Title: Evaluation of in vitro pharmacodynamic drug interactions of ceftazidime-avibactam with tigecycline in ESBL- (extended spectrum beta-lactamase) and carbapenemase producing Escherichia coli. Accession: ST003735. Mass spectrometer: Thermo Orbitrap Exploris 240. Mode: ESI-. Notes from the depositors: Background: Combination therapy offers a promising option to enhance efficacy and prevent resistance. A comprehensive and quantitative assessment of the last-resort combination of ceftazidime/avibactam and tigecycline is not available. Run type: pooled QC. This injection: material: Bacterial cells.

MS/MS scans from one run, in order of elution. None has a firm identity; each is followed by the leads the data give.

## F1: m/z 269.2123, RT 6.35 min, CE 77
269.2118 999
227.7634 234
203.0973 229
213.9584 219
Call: Ion formula probably C16H29O3-.

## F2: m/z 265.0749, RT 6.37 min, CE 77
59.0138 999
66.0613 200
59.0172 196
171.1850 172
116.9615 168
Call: Ion formula probably C10H17O6S-. This scan alone may not settle the call.
Peaks:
  m/z 59.0138 C2H3O2-

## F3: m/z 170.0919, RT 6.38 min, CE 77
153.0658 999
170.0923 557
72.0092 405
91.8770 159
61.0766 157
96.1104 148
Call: Neutral losses: NH3 to 153.0658.

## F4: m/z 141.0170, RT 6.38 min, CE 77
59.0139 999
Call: Ion formula probably C4H6NaO4-. Another ion of the same compound would help confirm this.
Peaks:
  m/z 59.0139 C2H3O2- (C2H3NaO2 lost)

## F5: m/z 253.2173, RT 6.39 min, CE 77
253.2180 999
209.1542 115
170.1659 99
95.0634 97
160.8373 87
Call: C16H29O2-; most likely C16H30O2 as [M-H]-. No structure assigned.

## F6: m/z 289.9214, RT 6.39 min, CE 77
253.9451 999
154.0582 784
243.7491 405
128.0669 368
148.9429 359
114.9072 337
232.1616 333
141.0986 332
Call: Reads as inorganic or metal-containing ion. This scan alone may not settle the call.

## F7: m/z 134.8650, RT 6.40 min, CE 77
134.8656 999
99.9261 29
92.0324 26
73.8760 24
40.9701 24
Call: Reads as inorganic or metal-containing ion. The spectrum may be mixed.

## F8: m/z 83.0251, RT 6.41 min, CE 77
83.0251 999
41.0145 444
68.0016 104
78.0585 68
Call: C3H3N2O-; most likely C3H4N2O as [M-H]-. No structure assigned.
Peaks:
  m/z 83.0251 precursor
  m/z 68.0016 C2N2O-•
Structure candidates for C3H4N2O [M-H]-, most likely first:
  1,3-Dihydroimidazol-2-one, O=c1[nH]cc[nH]1 (0.28)
  Cyanoacetamide, N#CCC(N)=O (0.05)
  other (0.67)

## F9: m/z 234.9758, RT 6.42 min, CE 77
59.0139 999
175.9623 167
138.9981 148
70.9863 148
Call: Reads as inorganic or metal-containing ion. This scan alone may not settle the call.

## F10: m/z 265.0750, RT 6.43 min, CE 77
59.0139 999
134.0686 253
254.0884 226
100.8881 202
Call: C10H17O6S-; most likely C10H18O6S as [M-H]-. No structure assigned. This scan alone may not settle the call.
Peaks:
  m/z 59.0139 C2H3O2-

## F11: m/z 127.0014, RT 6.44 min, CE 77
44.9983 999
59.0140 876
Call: Likely salt cluster ion: C3H4O4Na-.

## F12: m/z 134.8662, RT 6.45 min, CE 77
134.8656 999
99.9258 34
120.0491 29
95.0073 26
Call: Reads as inorganic or metal-containing ion. This scan alone may not settle the call. The spectrum may be mixed.

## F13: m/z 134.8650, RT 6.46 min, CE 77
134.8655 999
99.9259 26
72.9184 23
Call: Reads as inorganic or metal-containing ion. This scan alone may not settle the call.

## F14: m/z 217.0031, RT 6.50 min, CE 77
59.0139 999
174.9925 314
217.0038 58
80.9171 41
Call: Neutral losses: C2H2O to 174.9925.

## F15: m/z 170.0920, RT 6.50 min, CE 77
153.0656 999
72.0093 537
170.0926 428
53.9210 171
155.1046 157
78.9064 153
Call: Neutral losses: NH3 to 153.0656.

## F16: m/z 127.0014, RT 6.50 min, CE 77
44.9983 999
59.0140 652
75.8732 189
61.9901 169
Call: Likely salt cluster ion: C3H4O4Na-.

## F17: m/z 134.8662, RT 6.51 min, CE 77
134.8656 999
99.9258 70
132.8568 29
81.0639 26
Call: Reads as inorganic or metal-containing ion. This scan alone may not settle the call. The spectrum may be mixed.

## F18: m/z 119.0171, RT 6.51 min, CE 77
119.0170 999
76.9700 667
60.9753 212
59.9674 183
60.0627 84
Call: Ion formula probably C4H7O2S-.
Peaks:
  m/z 119.0170 precursor
  m/z 76.9700 CHO2S- (C3H6 lost)
  m/z 60.9753 CHOS- (C3H6O lost)

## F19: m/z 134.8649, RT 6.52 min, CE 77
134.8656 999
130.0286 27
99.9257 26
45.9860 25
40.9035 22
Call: Reads as inorganic or metal-containing ion. The spectrum may be mixed.

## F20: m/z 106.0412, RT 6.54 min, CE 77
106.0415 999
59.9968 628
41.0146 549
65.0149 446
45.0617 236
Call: C5H4N3-; most likely C5H5N3 as [M-H]-. No structure assigned. The spectrum may be mixed.
Peaks:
  m/z 106.0415 precursor
  m/z 65.0149 C3HN2- (C2H3N lost)

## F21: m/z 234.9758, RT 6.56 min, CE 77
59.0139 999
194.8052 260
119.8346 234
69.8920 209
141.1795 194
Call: Reads as inorganic or metal-containing ion. This scan alone may not settle the call.

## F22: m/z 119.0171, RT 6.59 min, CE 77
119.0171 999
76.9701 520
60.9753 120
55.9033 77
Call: Composition C4H7O2S-; not identified further. This scan alone may not settle the call.
Peaks:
  m/z 119.0171 precursor
  m/z 76.9701 CHO2S- (C3H6 lost)
  m/z 60.9753 CHOS- (C3H6O lost)

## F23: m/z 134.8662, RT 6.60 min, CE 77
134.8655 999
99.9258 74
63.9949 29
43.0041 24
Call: Reads as inorganic or metal-containing ion. This scan alone may not settle the call. The spectrum may be mixed.

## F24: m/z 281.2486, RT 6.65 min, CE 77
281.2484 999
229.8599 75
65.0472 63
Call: Composition C18H33O2-; not identified further. This scan alone may not settle the call.

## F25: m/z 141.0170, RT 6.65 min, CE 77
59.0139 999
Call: Ion formula probably C4H6NaO4-. Another ion of the same compound would help confirm this.
Peaks:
  m/z 59.0139 C2H3O2- (C2H3NaO2 lost)

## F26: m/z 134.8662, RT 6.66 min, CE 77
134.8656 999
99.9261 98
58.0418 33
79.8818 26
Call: Reads as inorganic or metal-containing ion. This scan alone may not settle the call. The spectrum may be mixed.

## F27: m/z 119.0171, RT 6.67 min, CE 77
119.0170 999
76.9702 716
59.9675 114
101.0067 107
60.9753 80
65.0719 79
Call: Ion formula probably C4H7O2S-. Class: Sulfonyls.
Peaks:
  m/z 119.0170 precursor
  m/z 101.0067 C4H5OS- (H2O lost)
  m/z 76.9702 CHO2S- (C3H6 lost)
  m/z 60.9753 CHOS- (C3H6O lost)

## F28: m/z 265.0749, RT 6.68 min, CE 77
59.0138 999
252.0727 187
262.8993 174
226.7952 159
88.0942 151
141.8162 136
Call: C10H17O6S-; most likely C10H18O6S as [M-H]-. No structure assigned. This scan alone may not settle the call.
Peaks:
  m/z 59.0138 C2H3O2-

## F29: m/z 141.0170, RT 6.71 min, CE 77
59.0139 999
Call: Ion formula probably C4H6NaO4-. Another ion of the same compound would help confirm this.
Peaks:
  m/z 59.0139 C2H3O2- (C2H3NaO2 lost)

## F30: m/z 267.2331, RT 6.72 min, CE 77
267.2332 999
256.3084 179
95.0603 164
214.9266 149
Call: Ion formula probably C17H31O2-.
